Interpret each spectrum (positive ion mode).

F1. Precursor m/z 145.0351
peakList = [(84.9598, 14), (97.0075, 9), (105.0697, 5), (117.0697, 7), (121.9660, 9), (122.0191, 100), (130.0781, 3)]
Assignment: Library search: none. No confident formula. Observed at 269 s.

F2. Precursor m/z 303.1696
peakList = [(124.0757, 14, "C7H10NO+"), (136.1120, 4, "C9H14N+"), (148.0754, 7, "C9H10NO+"), (166.0861, 19, "C9H12NO2+"), (180.1018, 40, "C10H14NO2+"), (230.1411, 5), (243.1489, 100, "C15H19N2O+ (C2H4O2 lost)"), (244.1526, 7), (267.1473, 4), (285.1587, 5, "C17H21N2O2+ (H2O lost)"), (287.1382, 4), (303.1693, 95, "C17H23N2O3+ precursor")]
Assignment: [M+H]+ of C17H22N2O3; a weak lead is CCC1=C(C)C(=O)NC1=Cc1[nH]c(C)c(CCC(=O)O)c1C or something close to it. Likely class: Tetrapyrroles and derivatives. Estimated probability 0.52. Observed at 276 s.
Candidates for C17H22N2O3 [M+H]+, with the chance of each: CCC1=C(C)C(=O)NC1=Cc1[nH]c(C)c(CCC(=O)O)c1C (0.29); CCC1=C(CC)C(=Cc2[nH]cc(CCC(=O)O)c2C)NC1=O (0.05); CCC1=C(C)C(=O)NC1=Cc1cc(C)c(CCCC(=O)O)[nH]1 (0.04); something else (0.62)

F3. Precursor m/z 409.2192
peakList = [(55.0545, 5, "C4H7+"), (67.0544, 5, "C5H7+"), (69.0701, 8, "C5H9+"), (73.9930, 4), (81.0699, 17, "C6H9+"), (93.0696, 6, "C7H9+"), (95.0855, 19, "C7H11+"), (97.0644, 5, "C6H9O+"), (105.0696, 6, "C8H9+"), (107.0858, 17, "C8H11+"), (109.1010, 7, "C8H13+"), (115.0325, 9), (119.0856, 9, "C9H11+"), (121.1011, 6, "C9H13+"), (131.0855, 7, "C10H11+"), (135.1162, 5, "C10H15+"), (147.1165, 10, "C11H15+"), (149.1324, 5, "C11H17+"), (159.1175, 5, "C12H15+"), (161.1328, 6, "C12H17+"), (175.1114, 6, "C12H15O+"), (177.1270, 4, "C12H17O+"), (363.4302, 5), (409.2177, 100, "C20H34NaO7+ precursor")]
Assignment: Ion formula probably C20H34NaO7+. Another ion of the same compound would help confirm this. Estimated probability 0.57. Observed at 278 s.

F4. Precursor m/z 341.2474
peakList = [(67.0544, 4, "C5H7+"), (79.0545, 3, "C6H7+"), (81.0701, 10, "C6H9+"), (83.0855, 4, "C6H11+"), (93.0701, 8, "C7H9+"), (95.0854, 12, "C7H11+"), (97.1013, 3, "C7H13+"), (105.0699, 8, "C8H9+"), (107.0855, 13, "C8H11+"), (109.1011, 5, "C8H13+"), (119.0852, 10, "C9H11+"), (121.1008, 5, "C9H13+"), (123.0799, 3, "C8H11O+"), (131.0856, 5, "C10H11+"), (133.1008, 8, "C10H13+"), (135.0798, 3, "C9H11O+"), (135.1170, 5, "C10H15+"), (145.1009, 10, "C11H13+"), (147.1164, 11, "C11H15+"), (157.1008, 8, "C12H13+"), (159.1164, 9, "C12H15+"), (161.1324, 9, "C12H17+"), (169.1018, 3, "C13H13+"), (171.1166, 11, "C13H15+"), (173.1322, 9, "C13H17+"), (185.1322, 9, "C14H17+"), (187.1484, 3, "C14H19+"), (199.1485, 5, "C15H19+"), (213.1276, 5, "C15H17O+"), (213.1633, 13, "C16H21+"), (231.1382, 9, "C15H19O2+"), (281.2261, 15, "C21H29+ (C2H4O2 lost)"), (300.1949, 21), (305.2242, 5), (323.2369, 9, "C23H31O+ (H2O lost)"), (341.2470, 100, "C23H33O2+ precursor")]
Assignment: Ion C23H33O2+, likely [M+H-2H2O]+ of C23H36O4; structure open. Estimated probability 0.84. Observed at 274 s.
Candidates for C23H36O4 [M+H-2H2O]+, with the chance of each: CC(CC(=O)O)C1CCC2C3C=CC4CC(O)CCC4(C)C3CC(O)C12C (0.08); CC(CC(=O)O)C1C=CC2C3C(O)CC4CC(O)CCC4(C)C3CCC12C (in silico) (0.03); something else (0.89)

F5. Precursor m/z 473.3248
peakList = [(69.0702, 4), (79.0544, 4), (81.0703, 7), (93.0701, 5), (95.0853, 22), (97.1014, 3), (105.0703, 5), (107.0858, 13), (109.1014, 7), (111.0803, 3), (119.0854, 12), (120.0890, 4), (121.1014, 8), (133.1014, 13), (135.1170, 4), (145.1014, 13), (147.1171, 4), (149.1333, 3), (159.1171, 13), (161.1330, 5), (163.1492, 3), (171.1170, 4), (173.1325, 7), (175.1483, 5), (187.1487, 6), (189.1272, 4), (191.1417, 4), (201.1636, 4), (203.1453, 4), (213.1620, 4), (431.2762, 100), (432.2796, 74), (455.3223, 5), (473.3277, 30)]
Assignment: Ion C29H45O5+, likely [M+H]+ of C29H44O5; structure open. Observed at 271 s.

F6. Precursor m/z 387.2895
peakList = [(67.0548, 8, "C5H7+"), (79.0545, 7, "C6H7+"), (81.0700, 12, "C6H9+"), (88.0757, 45), (93.0699, 22, "C7H9+"), (95.0856, 25, "C7H11+"), (97.0289, 8, "C5H5O2+"), (104.9173, 6), (107.0488, 7, "C7H7O+"), (107.0856, 30, "C8H11+"), (109.1010, 8, "C8H13+"), (119.0852, 10, "C9H11+"), (121.1011, 13, "C9H13+"), (123.1171, 7, "C9H15+"), (133.1010, 6, "C10H13+"), (135.1167, 12, "C10H15+"), (137.0585, 6), (145.1011, 9, "C11H13+"), (147.1170, 14, "C11H15+"), (149.0955, 10, "C10H13O+"), (157.1017, 8, "C12H13+"), (159.1172, 12, "C12H15+"), (171.1160, 8, "C13H15+"), (185.1308, 9), (189.1111, 12), (199.1481, 10, "C15H19+"), (213.1638, 9, "C16H21+"), (241.1966, 10), (263.3123, 7), (277.2170, 27, "C18H29O2+"), (295.2265, 30, "C18H31O3+ (C7H8 lost)"), (327.2311, 7, "C22H31O2+ (C3H8O lost)"), (351.2311, 11), (369.2436, 10), (369.2803, 100), (370.2820, 12)]
Assignment: Ion formula C25H39O3+; adduct and structure open. Estimated probability 0.99. Observed at 273 s.
Candidates for C25H42O5 [M+H-2H2O]+, with the chance of each: CC(CC(C)C1CCC2C3C(O)CC4CC(O)CCC4(C)C3CC(O)C12C)C(=O)O (0.10); CC(CCC(=O)O)C1CCC2C3C(O)CC4CC(O)CCC4(C)C3(C)CC(O)C12C (0.04); something else (0.86)

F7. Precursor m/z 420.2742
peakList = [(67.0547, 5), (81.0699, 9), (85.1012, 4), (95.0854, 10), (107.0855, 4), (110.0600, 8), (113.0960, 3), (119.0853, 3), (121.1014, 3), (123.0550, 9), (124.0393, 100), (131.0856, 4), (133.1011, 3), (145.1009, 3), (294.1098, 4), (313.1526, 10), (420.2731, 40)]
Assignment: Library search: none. Candidate ion formulas, none certain: C24H38NO5+ (84% of fragment height). Under C24H38NO5+: main product ions: 95.0854 C7H11+, 81.0699 C6H9+, 67.0547 C5H7+. Observed at 268 s.

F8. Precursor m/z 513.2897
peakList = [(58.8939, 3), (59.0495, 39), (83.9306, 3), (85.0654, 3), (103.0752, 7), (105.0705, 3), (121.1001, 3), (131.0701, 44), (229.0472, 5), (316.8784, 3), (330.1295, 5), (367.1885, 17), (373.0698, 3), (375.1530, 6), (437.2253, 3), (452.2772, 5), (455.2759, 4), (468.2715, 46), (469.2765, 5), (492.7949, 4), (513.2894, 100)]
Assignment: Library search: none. No confident formula. Small ions: 131.0701 C6H11O3+, 105.0705 C8H9+, 103.0752 C5H11O2+, 85.0654 C5H9O+, 59.0495 C3H7O+. Observed at 278 s.

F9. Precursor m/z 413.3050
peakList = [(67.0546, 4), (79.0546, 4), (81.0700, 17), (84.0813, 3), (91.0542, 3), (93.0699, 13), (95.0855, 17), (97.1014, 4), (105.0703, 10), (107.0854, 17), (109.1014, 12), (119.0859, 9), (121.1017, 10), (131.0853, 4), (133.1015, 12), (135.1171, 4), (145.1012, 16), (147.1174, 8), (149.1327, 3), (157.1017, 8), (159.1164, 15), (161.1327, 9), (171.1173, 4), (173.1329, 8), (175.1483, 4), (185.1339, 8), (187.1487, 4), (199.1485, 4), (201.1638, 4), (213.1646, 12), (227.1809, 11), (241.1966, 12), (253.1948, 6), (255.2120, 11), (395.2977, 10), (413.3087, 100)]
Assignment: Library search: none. No confident formula. Small ions: 173.1329 C13H17+, 171.1173 C13H15+, 161.1327 C12H17+, 159.1164 C12H15+, 157.1017 C12H13+, 149.1327 C11H17+, 147.1174 C11H15+, 145.1012 C11H13+, 135.1171 C10H15+, 133.1015 C10H13+, 131.0853 C10H11+, 121.1017 C9H13+, 119.0859 C9H11+, 109.1014 C8H13+, 107.0854 C8H11+, 105.0703 C8H9+, 97.1014 C7H13+, 95.0855 C7H11+, 93.0699 C7H9+, 91.0542 C7H7+, 84.0813 C5H10N+, 81.0700 C6H9+, 79.0546 C6H7+, 67.0546 C5H7+. Observed at 266 s.

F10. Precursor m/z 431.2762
peakList = [(55.0546, 1, "C4H7+"), (67.0544, 2, "C5H7+"), (69.0700, 1, "C5H9+"), (81.0699, 4, "C6H9+"), (93.0696, 2, "C7H9+"), (95.0854, 4, "C7H11+"), (105.0700, 1, "C8H9+"), (107.0855, 5, "C8H11+"), (109.1009, 2, "C8H13+"), (119.0851, 2, "C9H11+"), (121.1008, 1, "C9H13+"), (131.0850, 2, "C10H11+"), (133.1009, 2, "C10H13+"), (135.1168, 4, "C10H15+"), (144.1025, 1), (145.1010, 4, "C11H13+"), (147.1167, 4, "C11H15+"), (149.0947, 1), (159.1165, 4, "C12H15+"), (161.1323, 1, "C12H17+"), (171.1168, 2, "C13H15+"), (173.1320, 1, "C13H17+"), (185.1317, 1, "C14H17+"), (187.1477, 2, "C14H19+"), (199.1483, 1, "C15H19+"), (213.1629, 2, "C16H21+"), (227.1796, 2, "C17H23+"), (241.1950, 2, "C18H25+"), (253.1950, 2), (288.1803, 2), (305.2112, 1, "C19H29O3+"), (395.2922, 2), (411.2131, 1), (413.3031, 12), (414.3098, 2), (431.2760, 100, "C24H40NaO5+ precursor")]
Assignment: Ion C24H40NaO5+, likely [M+Na]+ of C24H40O5; structure open. Estimated probability 0.84. Observed at 270 s.
Candidates for C24H40O5 [M+Na]+, with the chance of each: cholic acid, CC(CCC(=O)O)C1CCC2C3C(O)CC4CC(O)CCC4(C)C3CC(O)C12C (0.22); CC(C(=O)OCCO)C1CCC2C3C(O)CC4CC(O)CCC4(C)C3CCC12C (0.05); 3alpha,11beta,12beta-Trihydroxy-5beta-cholan-24-oic Acid, CC(CCC(=O)O)C1CCC2C3CCC4CC(O)CCC4(C)C3C(O)C(O)C12C (0.04); 6a,12a-Dihydroxylithocholic acid, CC(CCC(=O)O)C1CCC2C3CC(O)C4CC(O)CCC4(C)C3CC(O)C12C (0.04); 1,3,12-Trihydroxycholan-24-oic acid, CC(CCC(=O)O)C1CCC2C3CCC4CC(O)CC(O)C4(C)C3CC(O)C12C (0.03); something else (0.62)

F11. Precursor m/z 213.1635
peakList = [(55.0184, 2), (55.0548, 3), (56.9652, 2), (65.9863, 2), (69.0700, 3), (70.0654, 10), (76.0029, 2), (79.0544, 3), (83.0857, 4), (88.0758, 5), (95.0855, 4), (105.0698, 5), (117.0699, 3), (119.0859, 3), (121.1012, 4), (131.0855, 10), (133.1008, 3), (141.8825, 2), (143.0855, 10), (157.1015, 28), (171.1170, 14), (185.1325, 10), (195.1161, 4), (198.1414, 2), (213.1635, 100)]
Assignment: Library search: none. No confident formula. Precursor loses C2H4 to 185.1325, C3H6 to 171.1170, C4H8 to 157.1015. Small ions: 171.1170 C13H15+, 157.1015 C12H13+, 143.0855 C11H11+, 133.1008 C10H13+, 131.0855 C10H11+, 121.1012 C9H13+, 119.0859 C9H11+, 117.0699 C9H9+, 105.0698 C8H9+, 95.0855 C7H11+, 83.0857 C6H11+, 79.0544 C6H7+, 69.0700 C5H9+, 55.0548 C4H7+. Observed at 271 s.

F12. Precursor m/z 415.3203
peakList = [(55.0549, 6, "C4H7+"), (60.0866, 4), (67.0547, 8, "C5H7+"), (79.0545, 4, "C6H7+"), (81.0704, 24, "C6H9+"), (83.0494, 5, "C5H7O+"), (83.0858, 10, "C6H11+"), (84.0809, 9), (93.0700, 12, "C7H9+"), (95.0858, 12, "C7H11+"), (97.0653, 7, "C6H9O+"), (97.1014, 33, "C7H13+"), (98.1097, 5), (105.0701, 6, "C8H9+"), (107.0856, 24, "C8H11+"), (109.1013, 12, "C8H13+"), (119.0853, 6, "C9H11+"), (125.0964, 24, "C8H13O+"), (132.0115, 9), (133.1014, 7, "C10H13+"), (135.1166, 7, "C10H15+"), (145.1010, 8, "C11H13+"), (147.1171, 12, "C11H15+"), (159.1177, 7, "C12H15+"), (161.1329, 9, "C12H17+"), (173.1330, 6, "C13H17+"), (187.0791, 9), (211.1493, 7), (213.1171, 5), (230.1208, 100), (379.2982, 9, "C27H39O+ (2 H2O lost)"), (397.3145, 8), (415.3207, 37, "C27H43O3+ precursor")]
Assignment: Ion formula C27H43O3+; adduct and structure open. Estimated probability 1.00. Observed at 278 s.

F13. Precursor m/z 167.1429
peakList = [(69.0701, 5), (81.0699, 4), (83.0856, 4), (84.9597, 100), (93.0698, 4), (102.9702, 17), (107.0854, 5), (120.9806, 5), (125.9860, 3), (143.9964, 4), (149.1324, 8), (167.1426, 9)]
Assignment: Ion formula C11H19O+; adduct and structure open. Some main peaks are unassigned, so the spectrum may be mixed. Observed at 266 s.

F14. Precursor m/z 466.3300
peakList = [(81.0700, 4, "C6H9+"), (83.0606, 6, "C4H7N2+"), (95.0604, 11, "C5H7N2+"), (95.0854, 3, "C7H11+"), (110.0712, 72, "C5H8N3+"), (112.0869, 7, "C5H10N3+"), (133.1012, 3, "C10H13+"), (145.1013, 6, "C11H13+"), (147.1168, 6, "C11H15+"), (156.0768, 33, "C6H10N3O2+"), (287.2003, 8, "C19H27O2+"), (420.3217, 16, "C24H42N3O3+ (CH2O2 lost)"), (422.3351, 2), (466.3275, 100, "C25H44N3O5+ precursor")]
Assignment: Ion formula probably C25H44N3O5+. Estimated probability 0.53. Observed at 270 s.
Candidates for C25H43N3O5 [M+H]+, with the chance of each: O=C(O)CCCCCCCCCCCCCCCCCC(=O)NC(Cc1cnc[nH]1)C(=O)O (in silico) (0.10); something else (0.90)

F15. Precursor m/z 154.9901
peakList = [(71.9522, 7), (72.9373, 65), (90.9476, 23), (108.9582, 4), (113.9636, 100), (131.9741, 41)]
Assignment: Reads as inorganic or metal-containing ion. Estimated probability 0.80. Observed at 278 s.

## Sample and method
Species: Mus musculus
MS platform: Q Exactive
Method: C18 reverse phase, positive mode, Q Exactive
Time: surgery
Latitude and longitude as deposited: 42.06 N, 87.67 W
Treatment: MV
Sleep: ad libitum
Extract: methanol-water (1:1)
Strain: C57BL/6N
Material: stool
Study: ONR Primary - Stool
